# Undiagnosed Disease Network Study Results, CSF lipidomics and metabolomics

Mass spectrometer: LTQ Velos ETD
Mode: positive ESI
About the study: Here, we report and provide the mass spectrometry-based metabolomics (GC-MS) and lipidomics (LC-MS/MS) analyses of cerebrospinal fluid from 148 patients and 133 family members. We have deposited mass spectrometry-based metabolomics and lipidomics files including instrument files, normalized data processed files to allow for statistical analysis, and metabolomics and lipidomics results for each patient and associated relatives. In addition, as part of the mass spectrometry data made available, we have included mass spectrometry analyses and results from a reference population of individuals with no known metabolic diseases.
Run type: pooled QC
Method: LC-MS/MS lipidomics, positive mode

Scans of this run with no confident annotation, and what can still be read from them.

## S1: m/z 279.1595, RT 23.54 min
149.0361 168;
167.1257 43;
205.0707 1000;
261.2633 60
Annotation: Ion formula C16H23O4+; adduct and structure open. This scan alone may not settle the call. Much of the strong signal is not assigned to this ion.

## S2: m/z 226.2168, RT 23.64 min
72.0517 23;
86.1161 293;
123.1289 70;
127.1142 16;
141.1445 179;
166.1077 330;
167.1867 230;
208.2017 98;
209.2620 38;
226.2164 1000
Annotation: Tentative composition C14H28NO+. This scan alone may not settle the call.

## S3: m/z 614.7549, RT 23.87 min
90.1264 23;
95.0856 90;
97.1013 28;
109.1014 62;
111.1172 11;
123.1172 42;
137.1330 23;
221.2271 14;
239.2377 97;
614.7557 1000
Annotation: Low-mass fragments fit 137.1330 C10H17+, 123.1172 C9H15+, 111.1172 C8H15+, 109.1014 C8H13+, 97.1013 C7H13+, 95.0856 C7H11+.

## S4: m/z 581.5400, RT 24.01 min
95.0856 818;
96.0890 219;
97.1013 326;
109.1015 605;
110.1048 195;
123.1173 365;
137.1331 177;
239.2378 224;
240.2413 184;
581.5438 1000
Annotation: Low-mass fragments fit 137.1331 C10H17+, 123.1173 C9H15+, 109.1015 C8H13+, 97.1013 C7H13+, 95.0856 C7H11+.

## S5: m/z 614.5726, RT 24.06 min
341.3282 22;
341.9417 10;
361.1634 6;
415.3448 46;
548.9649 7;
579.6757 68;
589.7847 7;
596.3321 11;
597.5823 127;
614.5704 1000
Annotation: Tentative composition C37H76NO5+. This scan alone may not settle the call.

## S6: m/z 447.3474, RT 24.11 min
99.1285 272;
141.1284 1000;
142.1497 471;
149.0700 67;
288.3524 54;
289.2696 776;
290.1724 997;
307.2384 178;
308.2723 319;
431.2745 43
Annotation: Tentative composition C28H47O4+. Much of the strong signal is not assigned to this ion.

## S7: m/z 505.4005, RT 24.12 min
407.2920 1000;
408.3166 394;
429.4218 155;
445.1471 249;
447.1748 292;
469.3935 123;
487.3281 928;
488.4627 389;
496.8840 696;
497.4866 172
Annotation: Tentative composition C30H53N2O4+.

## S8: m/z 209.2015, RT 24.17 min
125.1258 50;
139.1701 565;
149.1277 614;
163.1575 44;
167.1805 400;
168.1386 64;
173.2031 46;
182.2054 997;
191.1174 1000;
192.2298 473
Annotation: Ion formula C13H25N2+; adduct and structure open. This scan alone may not settle the call.

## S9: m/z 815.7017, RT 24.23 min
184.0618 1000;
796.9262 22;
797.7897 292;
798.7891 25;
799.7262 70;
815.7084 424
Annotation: Tentative composition C47H96N2O6P+.

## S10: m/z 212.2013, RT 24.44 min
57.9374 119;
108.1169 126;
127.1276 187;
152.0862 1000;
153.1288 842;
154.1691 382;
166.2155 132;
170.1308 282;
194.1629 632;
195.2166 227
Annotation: Tentative composition C13H26NO+. This scan alone may not settle the call.

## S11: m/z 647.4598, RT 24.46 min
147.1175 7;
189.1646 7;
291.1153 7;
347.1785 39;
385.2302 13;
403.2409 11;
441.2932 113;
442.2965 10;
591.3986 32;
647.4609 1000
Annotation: Tentatively Irgafos 168, CC(C)(C)c1ccc(OP(Oc2ccc(C(C)(C)C)cc2C(C)(C)C)Oc2ccc(C(C)(C)C)cc2C(C)(C)C)c(C(C)(C)C)c1 (C42H63O3P, [M+H]+). Class: Benzene and substituted derivatives.
Fragment ions: m/z 147.1175 C11H15+; m/z 189.1646 C14H21+; m/z 291.1153 C16H20O3P+; m/z 347.1785 C20H28O3P+; m/z 403.2409 C24H36O3P+; m/z 591.3986 C38H56O3P+ (loss of C4H8); m/z 647.4609 C42H64O3P+ (precursor)
Structure candidates for C42H63O3P [M+H]+, most likely first: Irgafos 168, CC(C)(C)c1ccc(OP(Oc2ccc(C(C)(C)C)cc2C(C)(C)C)Oc2ccc(C(C)(C)C)cc2C(C)(C)C)c(C(C)(C)C)c1 61%; tris(3,5-ditert-butylphenyl) phosphite, CC(C)(C)c1cc(OP(Oc2cc(C(C)(C)C)cc(C(C)(C)C)c2)Oc2cc(C(C)(C)C)cc(C(C)(C)C)c2)cc(C(C)(C)C)c1 7%; none of these 32%

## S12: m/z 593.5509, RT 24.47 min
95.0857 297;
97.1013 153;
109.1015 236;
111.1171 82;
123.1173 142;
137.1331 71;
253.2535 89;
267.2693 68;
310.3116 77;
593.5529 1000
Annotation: Tentative composition C38H73O4+.
Fragment ions: m/z 95.0857 C7H11+; m/z 97.1013 C7H13+; m/z 109.1015 C8H13+; m/z 111.1171 C8H15+; m/z 123.1173 C9H15+; m/z 137.1331 C10H17+; m/z 253.2535 C17H33O+; m/z 267.2693 C18H35O+; m/z 593.5529 C38H73O4+ (precursor)

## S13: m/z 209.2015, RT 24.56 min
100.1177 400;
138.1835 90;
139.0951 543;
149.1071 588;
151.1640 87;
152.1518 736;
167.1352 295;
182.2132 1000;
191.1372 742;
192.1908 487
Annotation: Ion formula C13H25N2+; adduct and structure open. This scan alone may not settle the call.

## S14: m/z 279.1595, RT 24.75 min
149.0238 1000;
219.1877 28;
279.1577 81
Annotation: Likely formula C16H22O4 ([M+H]+, ion C16H23O4+). Class: Benzene and substituted derivatives.
Fragment ions: m/z 149.0238 C8H5O3+; m/z 279.1577 C16H23O4+ (precursor)
Structure candidates for C16H22O4 [M+H]+, most likely first: Diisobutyl phthalate, CC(C)COC(=O)c1ccccc1C(=O)OCC(C)C 30%; Dibutyl phthalate, CCCCOC(=O)c1ccccc1C(=O)OCCCC 7%; Octyl hydrogen phthalate, CCCCCCCCOC(=O)c1ccccc1C(=O)O 6%; none of these 57%

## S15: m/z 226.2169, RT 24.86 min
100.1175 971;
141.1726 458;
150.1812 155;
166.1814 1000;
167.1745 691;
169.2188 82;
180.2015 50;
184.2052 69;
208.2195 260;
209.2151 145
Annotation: Tentative composition C14H28NO+. This scan alone may not settle the call.

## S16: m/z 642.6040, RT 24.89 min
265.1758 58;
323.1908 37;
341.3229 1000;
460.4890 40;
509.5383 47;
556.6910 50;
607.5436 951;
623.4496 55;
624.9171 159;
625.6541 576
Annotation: Tentative composition C39H80NO5+.

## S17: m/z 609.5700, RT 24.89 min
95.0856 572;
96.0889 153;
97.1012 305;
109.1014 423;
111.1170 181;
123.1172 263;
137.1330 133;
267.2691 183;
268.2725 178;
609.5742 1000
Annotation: Low-mass fragments fit 137.1330 C10H17+, 123.1172 C9H15+, 111.1170 C8H15+, 109.1014 C8H13+, 97.1012 C7H13+, 95.0856 C7H11+.

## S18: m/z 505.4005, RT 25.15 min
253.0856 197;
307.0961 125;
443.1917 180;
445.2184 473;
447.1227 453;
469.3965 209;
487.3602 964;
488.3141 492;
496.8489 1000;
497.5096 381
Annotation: Tentative composition C30H53N2O4+. This scan alone may not settle the call.

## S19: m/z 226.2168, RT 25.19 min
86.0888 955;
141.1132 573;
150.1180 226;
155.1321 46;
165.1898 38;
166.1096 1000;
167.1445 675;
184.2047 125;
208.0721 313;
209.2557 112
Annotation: Tentative composition C14H28NO+. This scan alone may not settle the call.

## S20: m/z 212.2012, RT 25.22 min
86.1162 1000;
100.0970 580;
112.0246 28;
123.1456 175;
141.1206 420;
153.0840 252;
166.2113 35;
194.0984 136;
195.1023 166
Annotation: Tentative composition C13H26NO+.

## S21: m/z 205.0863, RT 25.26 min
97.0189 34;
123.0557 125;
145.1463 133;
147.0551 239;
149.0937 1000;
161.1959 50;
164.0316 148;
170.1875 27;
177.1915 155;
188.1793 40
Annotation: Tentative composition C12H13O3+. This scan alone may not settle the call. Much of the strong signal is not assigned to this ion.

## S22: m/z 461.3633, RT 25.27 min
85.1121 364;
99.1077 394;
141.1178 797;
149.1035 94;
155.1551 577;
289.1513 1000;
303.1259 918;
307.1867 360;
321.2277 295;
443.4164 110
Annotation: Ion formula C29H49O4+; adduct and structure open. This scan alone may not settle the call. Much of the strong signal is not assigned to this ion.

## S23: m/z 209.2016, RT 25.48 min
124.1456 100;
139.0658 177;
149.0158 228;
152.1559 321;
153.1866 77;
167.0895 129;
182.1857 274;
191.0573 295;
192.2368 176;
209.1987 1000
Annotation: Ion formula C13H25N2+; adduct and structure open. This scan alone may not settle the call.

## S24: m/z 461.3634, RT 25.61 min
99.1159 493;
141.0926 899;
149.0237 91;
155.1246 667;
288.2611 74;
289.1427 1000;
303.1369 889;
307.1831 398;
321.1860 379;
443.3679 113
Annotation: Ion formula C29H49O4+; adduct and structure open. This scan alone may not settle the call. Much of the strong signal is not assigned to this ion.

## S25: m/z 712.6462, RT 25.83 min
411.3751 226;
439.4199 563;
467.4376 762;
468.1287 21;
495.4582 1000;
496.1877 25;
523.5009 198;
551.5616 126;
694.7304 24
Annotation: Ion formula C43H86NO6+; adduct and structure open. This scan alone may not settle the call.

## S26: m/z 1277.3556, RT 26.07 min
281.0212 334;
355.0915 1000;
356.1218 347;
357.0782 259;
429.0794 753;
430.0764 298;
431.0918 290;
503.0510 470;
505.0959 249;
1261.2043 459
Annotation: Reads as siloxane background ion. This scan alone may not settle the call.

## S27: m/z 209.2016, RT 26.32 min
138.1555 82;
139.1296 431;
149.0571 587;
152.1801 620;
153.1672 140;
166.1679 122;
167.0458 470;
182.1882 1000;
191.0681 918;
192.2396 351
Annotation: Ion formula C13H25N2+; adduct and structure open. This scan alone may not settle the call.

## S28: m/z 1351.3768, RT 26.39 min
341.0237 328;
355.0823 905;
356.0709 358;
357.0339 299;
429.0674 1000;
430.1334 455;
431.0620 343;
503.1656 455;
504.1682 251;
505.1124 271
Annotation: Reads as siloxane background ion. This scan alone may not settle the call.

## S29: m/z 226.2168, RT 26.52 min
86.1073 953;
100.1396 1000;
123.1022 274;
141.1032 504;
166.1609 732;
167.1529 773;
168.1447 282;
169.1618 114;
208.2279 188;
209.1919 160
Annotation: Tentative composition C14H28NO+. This scan alone may not settle the call.

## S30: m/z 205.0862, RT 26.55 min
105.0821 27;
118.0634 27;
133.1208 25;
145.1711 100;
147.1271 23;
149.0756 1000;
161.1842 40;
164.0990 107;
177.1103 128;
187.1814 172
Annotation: Tentative composition C12H13O3+. This scan alone may not settle the call. Much of the strong signal is not assigned to this ion.
